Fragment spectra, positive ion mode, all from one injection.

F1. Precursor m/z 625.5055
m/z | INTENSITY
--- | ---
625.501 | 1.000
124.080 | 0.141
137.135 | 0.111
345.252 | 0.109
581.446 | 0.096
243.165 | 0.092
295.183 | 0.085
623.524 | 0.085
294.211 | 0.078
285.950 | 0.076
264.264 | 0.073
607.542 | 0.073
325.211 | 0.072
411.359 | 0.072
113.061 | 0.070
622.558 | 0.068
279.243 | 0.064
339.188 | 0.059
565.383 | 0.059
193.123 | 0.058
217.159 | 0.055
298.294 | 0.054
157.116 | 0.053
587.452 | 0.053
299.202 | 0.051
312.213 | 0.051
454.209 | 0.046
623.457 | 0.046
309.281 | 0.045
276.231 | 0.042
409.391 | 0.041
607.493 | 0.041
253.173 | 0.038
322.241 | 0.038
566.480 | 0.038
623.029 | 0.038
Neutral losses: H2O to 607.493. Fragments with one fitting formula: 113.061 C6H9O2+. Observed at 9.6 min.

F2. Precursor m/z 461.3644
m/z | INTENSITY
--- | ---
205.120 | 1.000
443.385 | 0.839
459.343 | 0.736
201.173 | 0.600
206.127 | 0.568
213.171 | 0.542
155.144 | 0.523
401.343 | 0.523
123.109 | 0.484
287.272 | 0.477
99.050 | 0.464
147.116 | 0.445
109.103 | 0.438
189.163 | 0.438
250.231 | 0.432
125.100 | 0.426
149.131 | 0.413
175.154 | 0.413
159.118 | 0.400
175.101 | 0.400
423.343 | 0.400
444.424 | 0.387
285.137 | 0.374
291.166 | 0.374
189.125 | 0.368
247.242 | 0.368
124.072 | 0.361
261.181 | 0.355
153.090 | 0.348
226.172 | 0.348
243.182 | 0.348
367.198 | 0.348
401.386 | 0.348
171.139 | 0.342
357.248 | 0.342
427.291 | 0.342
Neutral losses: C2H4O2 to 401.343. Fragments with one fitting formula: 171.139 C10H19O2+, 159.118 C12H15+, 155.144 C10H19O+. Observed at 8.5 min.

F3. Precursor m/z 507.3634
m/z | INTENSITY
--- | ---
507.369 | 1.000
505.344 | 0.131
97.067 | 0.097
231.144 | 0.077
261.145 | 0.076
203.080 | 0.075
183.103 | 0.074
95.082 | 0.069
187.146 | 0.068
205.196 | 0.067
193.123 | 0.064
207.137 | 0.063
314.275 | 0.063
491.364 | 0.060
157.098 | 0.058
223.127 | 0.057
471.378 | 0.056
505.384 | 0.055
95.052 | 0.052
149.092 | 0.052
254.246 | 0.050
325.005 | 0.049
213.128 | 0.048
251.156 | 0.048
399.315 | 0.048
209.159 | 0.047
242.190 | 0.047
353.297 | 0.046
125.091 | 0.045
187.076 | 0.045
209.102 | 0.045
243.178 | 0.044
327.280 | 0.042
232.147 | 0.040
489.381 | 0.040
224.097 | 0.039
Best ion formula, uncertain: C28H52NaO6+. Another ion of the same compound would help confirm this. Observed at 8.3 min.

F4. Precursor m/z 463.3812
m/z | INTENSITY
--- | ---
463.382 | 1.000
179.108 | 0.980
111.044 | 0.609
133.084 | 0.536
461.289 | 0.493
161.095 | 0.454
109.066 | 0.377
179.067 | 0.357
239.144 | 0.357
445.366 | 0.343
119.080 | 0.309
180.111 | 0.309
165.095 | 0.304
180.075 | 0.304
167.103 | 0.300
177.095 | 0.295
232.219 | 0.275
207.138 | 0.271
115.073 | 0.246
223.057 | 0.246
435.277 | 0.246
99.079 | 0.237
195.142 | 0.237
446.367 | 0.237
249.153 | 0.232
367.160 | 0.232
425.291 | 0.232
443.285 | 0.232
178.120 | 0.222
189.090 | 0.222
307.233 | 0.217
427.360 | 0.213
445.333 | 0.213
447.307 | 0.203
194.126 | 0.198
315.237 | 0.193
Neutral losses: 2 H2O to 427.360. Fragments with one fitting formula: 119.080 C4H11N2O2+. Observed at 9.0 min.

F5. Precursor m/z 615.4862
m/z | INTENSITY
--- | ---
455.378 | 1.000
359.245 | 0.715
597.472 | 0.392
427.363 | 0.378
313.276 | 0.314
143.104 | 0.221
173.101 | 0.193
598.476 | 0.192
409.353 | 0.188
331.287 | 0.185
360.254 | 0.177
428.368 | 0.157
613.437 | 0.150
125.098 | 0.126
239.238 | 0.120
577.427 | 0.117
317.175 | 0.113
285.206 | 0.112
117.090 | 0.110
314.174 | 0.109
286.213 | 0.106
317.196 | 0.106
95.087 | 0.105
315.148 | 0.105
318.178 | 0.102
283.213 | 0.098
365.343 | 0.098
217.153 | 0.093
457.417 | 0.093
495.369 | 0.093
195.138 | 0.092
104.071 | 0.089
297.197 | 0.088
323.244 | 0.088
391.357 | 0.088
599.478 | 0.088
Fragments with one fitting formula: 104.071 C4H10NO2+, 95.087 C7H11+. Observed at 8.4 min.

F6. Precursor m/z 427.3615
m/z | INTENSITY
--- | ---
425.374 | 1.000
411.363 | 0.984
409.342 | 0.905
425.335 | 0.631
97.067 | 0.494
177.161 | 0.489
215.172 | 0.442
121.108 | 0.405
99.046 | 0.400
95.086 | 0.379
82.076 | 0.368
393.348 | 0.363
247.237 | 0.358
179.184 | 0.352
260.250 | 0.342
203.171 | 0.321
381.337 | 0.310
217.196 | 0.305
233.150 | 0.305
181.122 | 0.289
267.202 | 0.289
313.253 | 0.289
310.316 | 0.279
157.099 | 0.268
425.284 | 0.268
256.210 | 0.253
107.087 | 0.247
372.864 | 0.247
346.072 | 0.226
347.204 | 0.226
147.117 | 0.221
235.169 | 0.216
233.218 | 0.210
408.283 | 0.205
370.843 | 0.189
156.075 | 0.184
Fragments with one fitting formula: 147.117 C11H15+, 95.086 C7H11+. Observed at 8.8 min.

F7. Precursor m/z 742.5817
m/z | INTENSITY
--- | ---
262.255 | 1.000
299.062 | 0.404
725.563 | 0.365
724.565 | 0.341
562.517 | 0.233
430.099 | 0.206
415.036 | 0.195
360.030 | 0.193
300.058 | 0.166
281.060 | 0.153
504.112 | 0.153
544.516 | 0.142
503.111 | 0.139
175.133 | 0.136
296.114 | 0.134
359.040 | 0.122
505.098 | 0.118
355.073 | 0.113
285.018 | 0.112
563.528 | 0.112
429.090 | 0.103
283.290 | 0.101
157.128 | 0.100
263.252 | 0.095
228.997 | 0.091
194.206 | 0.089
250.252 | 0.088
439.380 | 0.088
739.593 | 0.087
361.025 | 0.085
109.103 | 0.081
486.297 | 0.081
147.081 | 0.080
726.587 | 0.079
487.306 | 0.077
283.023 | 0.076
Ion formula C42H80NO9+; adduct and structure open. Observed at 9.1 min.

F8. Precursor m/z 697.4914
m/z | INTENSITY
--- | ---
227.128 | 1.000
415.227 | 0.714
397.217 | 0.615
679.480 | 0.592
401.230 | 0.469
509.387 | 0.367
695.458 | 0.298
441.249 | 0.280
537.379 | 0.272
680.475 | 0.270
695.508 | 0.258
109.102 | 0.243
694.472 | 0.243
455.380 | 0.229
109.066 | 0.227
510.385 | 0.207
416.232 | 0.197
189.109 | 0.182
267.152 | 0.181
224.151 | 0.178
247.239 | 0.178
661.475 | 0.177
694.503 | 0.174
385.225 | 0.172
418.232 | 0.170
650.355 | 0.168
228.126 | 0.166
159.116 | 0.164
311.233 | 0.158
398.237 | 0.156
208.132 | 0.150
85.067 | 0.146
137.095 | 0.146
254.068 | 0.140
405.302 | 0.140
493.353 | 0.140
Neutral losses: H2O to 679.480. Fragments with one fitting formula: 109.102 C8H13+, 109.066 C7H9O+. Observed at 8.3 min.

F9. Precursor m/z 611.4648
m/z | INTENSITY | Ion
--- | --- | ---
295.192 | 1.000 | C17H27O4+
411.362 | 0.219 | C29H47O+
163.145 | 0.155 | 
281.242 | 0.149 | 
424.366 | 0.147 | 
423.364 | 0.145 | C30H47O+
296.195 | 0.121 | 
323.281 | 0.118 | 
329.281 | 0.115 | 
179.108 | 0.114 | C11H15O2+
159.088 | 0.108 | 
95.049 | 0.103 | C6H7O+
183.107 | 0.101 | 
259.176 | 0.101 | 
467.368 | 0.101 | C28H51O5+
176.116 | 0.100 | 
231.199 | 0.099 | 
277.175 | 0.096 | 
609.517 | 0.090 | 
182.122 | 0.089 | 
298.205 | 0.088 | 
170.120 | 0.086 | 
192.069 | 0.085 | 
187.130 | 0.082 | 
109.105 | 0.081 | 
384.305 | 0.081 | 
205.163 | 0.079 | 
279.163 | 0.079 | 
292.208 | 0.079 | 
297.206 | 0.079 | C17H29O4+
359.218 | 0.079 | 
426.364 | 0.077 | 
185.122 | 0.075 | 
195.137 | 0.075 | C12H19O2+
592.460 | 0.075 | 
255.206 | 0.074 | 
Best ion formula, uncertain: C39H63O5+. The call may need more than this one scan. Observed at 8.8 min.

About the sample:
Mass spectrometer: maXis
Sample: run type: blank
Dataset: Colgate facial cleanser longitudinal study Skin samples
